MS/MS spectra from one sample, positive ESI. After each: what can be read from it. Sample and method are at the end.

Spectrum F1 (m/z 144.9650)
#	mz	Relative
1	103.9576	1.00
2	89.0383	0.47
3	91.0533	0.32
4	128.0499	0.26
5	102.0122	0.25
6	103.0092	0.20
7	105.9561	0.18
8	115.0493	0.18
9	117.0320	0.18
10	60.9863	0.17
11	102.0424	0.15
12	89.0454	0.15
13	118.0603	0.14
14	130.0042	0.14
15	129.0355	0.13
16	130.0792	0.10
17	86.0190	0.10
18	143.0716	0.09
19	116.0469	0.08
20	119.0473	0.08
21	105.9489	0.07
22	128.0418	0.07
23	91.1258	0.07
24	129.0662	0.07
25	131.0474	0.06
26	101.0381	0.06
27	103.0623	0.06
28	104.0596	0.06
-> No formula scored well. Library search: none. Retention time: 3.5 min.

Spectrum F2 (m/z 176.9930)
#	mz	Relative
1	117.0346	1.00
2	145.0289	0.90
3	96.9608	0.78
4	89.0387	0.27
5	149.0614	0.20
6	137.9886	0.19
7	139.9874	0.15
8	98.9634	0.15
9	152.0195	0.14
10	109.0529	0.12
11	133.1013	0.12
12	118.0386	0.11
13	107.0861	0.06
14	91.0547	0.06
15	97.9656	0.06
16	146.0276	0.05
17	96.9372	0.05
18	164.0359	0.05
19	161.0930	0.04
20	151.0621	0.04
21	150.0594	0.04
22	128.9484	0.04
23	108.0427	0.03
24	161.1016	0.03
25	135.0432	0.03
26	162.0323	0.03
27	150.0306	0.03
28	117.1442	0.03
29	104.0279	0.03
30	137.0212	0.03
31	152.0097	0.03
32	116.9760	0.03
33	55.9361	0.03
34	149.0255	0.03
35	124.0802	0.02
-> No formula scored well. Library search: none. Retention time: 3.6 min.

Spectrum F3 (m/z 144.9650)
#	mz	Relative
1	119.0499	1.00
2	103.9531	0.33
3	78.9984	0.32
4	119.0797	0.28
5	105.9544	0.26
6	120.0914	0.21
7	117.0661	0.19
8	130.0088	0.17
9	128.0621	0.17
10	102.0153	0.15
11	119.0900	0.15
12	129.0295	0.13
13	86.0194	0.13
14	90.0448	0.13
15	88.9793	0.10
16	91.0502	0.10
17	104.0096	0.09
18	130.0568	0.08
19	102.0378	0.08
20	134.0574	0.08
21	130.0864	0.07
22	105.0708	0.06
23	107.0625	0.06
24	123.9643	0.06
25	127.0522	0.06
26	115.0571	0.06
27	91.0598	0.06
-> No formula scored well. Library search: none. Retention time: 3.6 min.

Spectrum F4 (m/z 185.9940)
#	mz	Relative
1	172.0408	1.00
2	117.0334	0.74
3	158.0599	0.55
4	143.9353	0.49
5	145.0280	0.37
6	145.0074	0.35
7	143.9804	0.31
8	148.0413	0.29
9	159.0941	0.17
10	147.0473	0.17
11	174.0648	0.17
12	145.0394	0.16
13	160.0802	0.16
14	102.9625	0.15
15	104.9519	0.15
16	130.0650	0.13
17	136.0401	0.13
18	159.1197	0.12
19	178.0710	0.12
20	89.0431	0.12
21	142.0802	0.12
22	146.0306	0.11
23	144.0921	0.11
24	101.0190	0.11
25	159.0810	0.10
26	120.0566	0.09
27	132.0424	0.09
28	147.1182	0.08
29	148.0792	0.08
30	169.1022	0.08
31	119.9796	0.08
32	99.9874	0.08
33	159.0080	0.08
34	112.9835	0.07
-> No formula scored well. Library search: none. Retention time: 3.6 min.

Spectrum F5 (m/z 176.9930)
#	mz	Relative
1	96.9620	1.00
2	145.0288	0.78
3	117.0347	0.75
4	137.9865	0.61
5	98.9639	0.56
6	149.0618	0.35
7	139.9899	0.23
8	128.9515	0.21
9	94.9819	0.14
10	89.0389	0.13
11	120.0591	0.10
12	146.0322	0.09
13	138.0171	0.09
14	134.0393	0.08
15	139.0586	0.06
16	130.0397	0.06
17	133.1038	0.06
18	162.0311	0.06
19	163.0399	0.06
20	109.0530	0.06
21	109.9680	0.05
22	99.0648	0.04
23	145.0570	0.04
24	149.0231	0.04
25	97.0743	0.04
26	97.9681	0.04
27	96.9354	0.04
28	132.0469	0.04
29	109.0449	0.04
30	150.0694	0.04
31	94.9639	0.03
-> No formula scored well. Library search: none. Retention time: 3.6 min.

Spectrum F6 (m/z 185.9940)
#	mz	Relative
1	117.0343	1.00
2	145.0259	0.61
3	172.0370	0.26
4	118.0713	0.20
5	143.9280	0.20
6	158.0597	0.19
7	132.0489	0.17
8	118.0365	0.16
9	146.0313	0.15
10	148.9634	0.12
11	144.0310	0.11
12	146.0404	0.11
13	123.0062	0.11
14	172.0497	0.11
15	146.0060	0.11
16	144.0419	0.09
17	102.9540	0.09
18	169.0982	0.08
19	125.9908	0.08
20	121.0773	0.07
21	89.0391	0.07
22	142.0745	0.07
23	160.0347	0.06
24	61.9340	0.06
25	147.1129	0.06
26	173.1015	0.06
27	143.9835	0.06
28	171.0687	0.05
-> No formula scored well. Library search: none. Retention time: 3.6 min.

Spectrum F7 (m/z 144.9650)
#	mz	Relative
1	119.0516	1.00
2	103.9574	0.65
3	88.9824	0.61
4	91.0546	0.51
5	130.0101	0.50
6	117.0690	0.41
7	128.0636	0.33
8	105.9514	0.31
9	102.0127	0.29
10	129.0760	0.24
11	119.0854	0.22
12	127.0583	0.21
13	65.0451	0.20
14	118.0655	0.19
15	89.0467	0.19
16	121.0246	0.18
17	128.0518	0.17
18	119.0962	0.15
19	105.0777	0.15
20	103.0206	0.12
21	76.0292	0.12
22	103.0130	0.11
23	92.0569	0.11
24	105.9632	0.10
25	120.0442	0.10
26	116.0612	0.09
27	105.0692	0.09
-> No formula scored well. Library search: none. Retention time: 3.6 min.

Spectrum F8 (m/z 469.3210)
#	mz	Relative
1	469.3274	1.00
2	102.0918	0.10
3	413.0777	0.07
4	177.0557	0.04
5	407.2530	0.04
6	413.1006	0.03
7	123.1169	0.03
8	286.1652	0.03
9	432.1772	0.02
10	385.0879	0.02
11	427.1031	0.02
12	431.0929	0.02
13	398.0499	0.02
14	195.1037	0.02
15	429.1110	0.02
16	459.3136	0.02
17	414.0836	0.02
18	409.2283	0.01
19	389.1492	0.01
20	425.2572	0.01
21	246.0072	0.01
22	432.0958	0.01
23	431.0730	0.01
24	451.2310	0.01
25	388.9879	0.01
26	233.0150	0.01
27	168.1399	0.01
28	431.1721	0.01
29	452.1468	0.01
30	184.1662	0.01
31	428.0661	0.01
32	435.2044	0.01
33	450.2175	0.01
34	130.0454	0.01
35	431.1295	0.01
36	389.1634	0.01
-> By mass alone: 123.1169 C9H15+, 102.0918 C5H12NO+. No formula scored well. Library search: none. Retention time: 3.6 min.

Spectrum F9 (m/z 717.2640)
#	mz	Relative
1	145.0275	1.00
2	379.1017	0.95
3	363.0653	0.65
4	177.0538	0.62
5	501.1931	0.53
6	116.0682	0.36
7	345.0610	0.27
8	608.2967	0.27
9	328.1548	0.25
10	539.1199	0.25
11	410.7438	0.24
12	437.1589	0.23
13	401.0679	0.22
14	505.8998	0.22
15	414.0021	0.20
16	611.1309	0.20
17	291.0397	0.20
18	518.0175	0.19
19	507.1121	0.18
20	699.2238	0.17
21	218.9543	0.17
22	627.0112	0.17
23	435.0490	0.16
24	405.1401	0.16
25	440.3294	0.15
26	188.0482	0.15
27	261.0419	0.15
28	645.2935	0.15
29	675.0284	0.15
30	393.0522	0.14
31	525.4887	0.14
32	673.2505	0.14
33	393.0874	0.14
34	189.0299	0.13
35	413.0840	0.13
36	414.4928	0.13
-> No formula scored well. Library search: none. Retention time: 3.6 min.

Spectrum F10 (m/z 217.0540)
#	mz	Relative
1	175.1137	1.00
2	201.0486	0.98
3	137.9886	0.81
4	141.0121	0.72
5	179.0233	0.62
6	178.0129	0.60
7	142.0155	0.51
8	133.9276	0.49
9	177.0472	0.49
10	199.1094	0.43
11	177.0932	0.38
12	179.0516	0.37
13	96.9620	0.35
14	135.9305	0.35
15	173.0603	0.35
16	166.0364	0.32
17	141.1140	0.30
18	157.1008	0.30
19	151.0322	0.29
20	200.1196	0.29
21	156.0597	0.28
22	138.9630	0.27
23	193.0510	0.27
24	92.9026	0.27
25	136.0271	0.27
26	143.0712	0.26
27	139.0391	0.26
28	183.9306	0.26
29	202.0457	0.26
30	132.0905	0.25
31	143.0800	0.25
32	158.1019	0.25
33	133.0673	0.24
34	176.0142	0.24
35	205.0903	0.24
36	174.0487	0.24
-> Neutral losses: HNCO to 174.0487. By mass alone: 143.0712 C7H11O3+. No formula scored well. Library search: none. Retention time: 3.7 min.

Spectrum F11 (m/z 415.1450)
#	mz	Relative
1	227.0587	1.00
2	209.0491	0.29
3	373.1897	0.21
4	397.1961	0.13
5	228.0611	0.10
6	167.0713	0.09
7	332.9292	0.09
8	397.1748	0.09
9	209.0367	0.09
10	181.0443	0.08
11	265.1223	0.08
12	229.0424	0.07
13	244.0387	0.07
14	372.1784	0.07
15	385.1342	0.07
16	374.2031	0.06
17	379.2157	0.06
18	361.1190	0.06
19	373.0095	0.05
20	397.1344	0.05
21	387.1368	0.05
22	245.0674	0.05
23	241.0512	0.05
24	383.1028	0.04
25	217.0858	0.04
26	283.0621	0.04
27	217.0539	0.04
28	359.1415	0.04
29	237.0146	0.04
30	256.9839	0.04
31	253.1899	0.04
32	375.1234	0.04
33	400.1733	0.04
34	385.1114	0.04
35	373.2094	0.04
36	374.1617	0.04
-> By mass alone: 167.0713 C9H11O3+. Candidate ion formulas, none certain: C20H23N4O4S+, score 0.25. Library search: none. Retention time: 3.7 min.

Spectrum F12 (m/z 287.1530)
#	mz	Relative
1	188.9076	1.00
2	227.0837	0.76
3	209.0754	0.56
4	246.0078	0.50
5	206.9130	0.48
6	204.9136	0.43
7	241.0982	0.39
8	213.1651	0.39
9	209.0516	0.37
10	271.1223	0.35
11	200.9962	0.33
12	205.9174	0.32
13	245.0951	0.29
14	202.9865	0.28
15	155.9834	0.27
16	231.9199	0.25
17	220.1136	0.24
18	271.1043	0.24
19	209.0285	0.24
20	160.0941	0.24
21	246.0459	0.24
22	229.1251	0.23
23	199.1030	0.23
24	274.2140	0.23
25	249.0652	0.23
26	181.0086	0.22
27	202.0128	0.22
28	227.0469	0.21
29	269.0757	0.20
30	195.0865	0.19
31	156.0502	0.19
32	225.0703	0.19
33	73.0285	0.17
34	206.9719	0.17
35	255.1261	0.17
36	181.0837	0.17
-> Neutral losses: CH4O to 255.1261. By mass alone: 73.0285 C3H5O2+. No formula scored well. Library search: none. Retention time: 3.8 min.

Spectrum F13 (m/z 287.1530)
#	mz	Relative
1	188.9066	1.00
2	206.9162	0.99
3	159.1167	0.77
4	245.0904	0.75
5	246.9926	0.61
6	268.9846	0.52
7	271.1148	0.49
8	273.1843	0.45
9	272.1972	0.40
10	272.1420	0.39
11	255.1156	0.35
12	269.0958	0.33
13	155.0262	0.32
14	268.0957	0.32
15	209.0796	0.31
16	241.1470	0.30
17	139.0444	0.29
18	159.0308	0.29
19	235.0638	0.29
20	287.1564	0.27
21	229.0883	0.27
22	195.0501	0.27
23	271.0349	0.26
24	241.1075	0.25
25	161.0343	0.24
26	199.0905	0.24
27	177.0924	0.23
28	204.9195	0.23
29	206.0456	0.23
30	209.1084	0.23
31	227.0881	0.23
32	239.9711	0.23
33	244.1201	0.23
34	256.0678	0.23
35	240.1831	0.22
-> Neutral losses: CH2O2 to 241.1470. By mass alone: 159.1167 C12H15+. No formula scored well. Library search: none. Retention time: 3.8 min.

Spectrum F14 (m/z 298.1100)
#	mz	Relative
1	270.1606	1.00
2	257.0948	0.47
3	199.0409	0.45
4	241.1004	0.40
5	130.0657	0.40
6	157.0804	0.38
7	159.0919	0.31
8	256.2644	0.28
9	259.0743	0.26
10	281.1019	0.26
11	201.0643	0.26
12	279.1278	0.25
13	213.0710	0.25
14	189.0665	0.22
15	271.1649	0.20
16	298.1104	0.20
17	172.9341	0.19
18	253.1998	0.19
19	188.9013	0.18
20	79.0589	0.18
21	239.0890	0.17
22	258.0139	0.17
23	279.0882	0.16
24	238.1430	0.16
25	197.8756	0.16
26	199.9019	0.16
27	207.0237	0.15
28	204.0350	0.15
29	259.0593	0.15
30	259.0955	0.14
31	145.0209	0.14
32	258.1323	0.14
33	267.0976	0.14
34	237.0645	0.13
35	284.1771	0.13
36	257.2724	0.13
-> By mass alone: 159.0919 C10H11N2+, 130.0657 C9H8N+. No formula scored well. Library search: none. Retention time: 3.8 min.

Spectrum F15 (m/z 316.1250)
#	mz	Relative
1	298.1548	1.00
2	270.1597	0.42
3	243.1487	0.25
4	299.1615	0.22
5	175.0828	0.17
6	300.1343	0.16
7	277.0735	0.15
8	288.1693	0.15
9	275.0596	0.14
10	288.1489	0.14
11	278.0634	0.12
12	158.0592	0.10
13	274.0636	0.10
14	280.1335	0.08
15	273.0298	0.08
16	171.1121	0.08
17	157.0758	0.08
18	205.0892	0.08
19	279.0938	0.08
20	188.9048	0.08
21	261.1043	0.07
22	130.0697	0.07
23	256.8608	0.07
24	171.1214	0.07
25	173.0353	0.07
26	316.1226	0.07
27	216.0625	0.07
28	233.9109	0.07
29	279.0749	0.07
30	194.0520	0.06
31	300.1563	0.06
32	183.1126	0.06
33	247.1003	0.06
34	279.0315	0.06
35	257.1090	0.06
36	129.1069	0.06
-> By mass alone: 157.0758 C10H9N2+. No formula scored well. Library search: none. Retention time: 3.9 min.

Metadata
Source: Lecanicillium psalliotae
Instrument: Xevo TQ MS
Strain: H35
Medium: brown rice
Project: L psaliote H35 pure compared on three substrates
Tags: Hyperparasite fungi
MassIVE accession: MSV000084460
